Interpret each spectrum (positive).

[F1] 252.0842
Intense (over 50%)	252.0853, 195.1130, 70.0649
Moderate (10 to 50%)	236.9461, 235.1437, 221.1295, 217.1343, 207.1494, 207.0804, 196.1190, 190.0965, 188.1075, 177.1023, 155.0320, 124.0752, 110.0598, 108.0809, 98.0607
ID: By mass alone: 108.0809 C7H10N+, 98.0607 C5H8NO+, 70.0649 C4H8N+. Retention 320 s.

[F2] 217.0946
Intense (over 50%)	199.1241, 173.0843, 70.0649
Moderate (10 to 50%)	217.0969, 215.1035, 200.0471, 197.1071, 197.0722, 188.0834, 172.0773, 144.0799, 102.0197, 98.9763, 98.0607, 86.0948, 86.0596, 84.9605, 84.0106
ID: Tentative composition C10H14N2NaO2+. Another ion of the same compound would help confirm this. Much of the strong signal is not assigned to this ion. Retention 323 s.

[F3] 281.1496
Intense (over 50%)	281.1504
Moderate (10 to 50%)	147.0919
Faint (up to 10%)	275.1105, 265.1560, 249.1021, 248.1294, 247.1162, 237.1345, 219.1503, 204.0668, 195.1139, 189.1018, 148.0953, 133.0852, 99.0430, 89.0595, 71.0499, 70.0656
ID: By mass alone: 147.0919 C9H11N2+, 70.0656 C4H8N+. Tentative formulas, best first: C14H21N2O4+ 0.22. Retention 332 s.

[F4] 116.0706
Intense (over 50%)	72.0808 [C4H10N+ (loss of CO2)], 70.0653 [C4H8N+ (loss of CH2O2)]
Moderate (10 to 50%)	71.0497 [C4H7O+ (loss of CH3NO)], 65.0391
Faint (up to 10%)	116.0698 [C5H10NO2+ precursor], 114.0553, 100.0752, 98.0616, 96.0434, 92.0524, 91.0539, 88.0753 [C4H10NO+ (loss of CO)], 74.0601 [C3H8NO+ (loss of C2H2O)], 73.0651 [C4H9O+ (loss of HNCO)], 73.0470, 67.0530, 60.9891, 56.9650
ID: C5H10NO2+; most likely C5H9NO2 as [M+H]+. No structure assigned. (p = 0.90). Retention 351 s.
Chance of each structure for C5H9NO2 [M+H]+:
- Proline, O=C(O)C1CCCN1 (0.12)
- something else (0.88)

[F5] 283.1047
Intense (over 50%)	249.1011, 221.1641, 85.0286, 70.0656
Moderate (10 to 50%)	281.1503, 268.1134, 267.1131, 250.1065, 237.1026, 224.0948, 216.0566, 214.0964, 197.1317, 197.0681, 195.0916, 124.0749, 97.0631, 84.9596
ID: Ion formula C14H16N2NaO3+; adduct and structure open. Another ion of the same compound would help confirm this. Retention 367 s.

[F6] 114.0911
Intense (over 50%)	114.0913 [C6H12NO+ precursor], 72.0806 [C4H10N+ (loss of C2H2O)], 70.0649 [C4H8N+ (loss of C2H4O)], 67.0542 [C5H7+ (loss of CH5NO)]
Moderate (10 to 50%)	95.0493, 85.0650 [C5H9O+ (loss of CH3N)], 72.0446 [C3H6NO+ (loss of C3H6)], 69.0331 [C4H5O+ (loss of C2H7N)], 68.0503 [C4H6N+ (loss of C2H6O)], 65.0390 [C5H5+ (loss of CH7NO)], 56.9647
Faint (up to 10%)	112.0202, 97.0283, 96.0813 [C6H10N+ (loss of H2O)], 86.0605 [C4H8NO+ (loss of C2H4)], 75.0267, 58.0282 [C2H4NO+ (loss of C4H8)], 55.0369
ID: C6H12NO+; most likely C6H11NO as [M+H]+. No structure assigned. (p = 0.80). Retention 368 s.

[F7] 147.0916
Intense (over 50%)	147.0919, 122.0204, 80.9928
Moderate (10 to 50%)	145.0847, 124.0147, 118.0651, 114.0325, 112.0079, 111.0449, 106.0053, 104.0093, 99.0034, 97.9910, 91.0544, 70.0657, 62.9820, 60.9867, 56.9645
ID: Ion formula C9H11N2+; adduct and structure open. A better scan would help confirm this. Much of the strong signal is not assigned to this ion. Retention 372 s.

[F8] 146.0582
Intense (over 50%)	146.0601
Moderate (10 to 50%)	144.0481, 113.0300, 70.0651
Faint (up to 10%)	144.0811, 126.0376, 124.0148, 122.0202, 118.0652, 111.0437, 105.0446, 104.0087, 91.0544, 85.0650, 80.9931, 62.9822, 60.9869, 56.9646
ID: Tentative composition C9H8NO+. Retention 379 s.

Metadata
Source: Streptomyces
Acquired on: maXis
Preparation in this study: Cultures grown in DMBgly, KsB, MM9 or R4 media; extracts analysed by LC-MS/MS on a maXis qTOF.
Run details: medium: R4; strain: DH12
Study: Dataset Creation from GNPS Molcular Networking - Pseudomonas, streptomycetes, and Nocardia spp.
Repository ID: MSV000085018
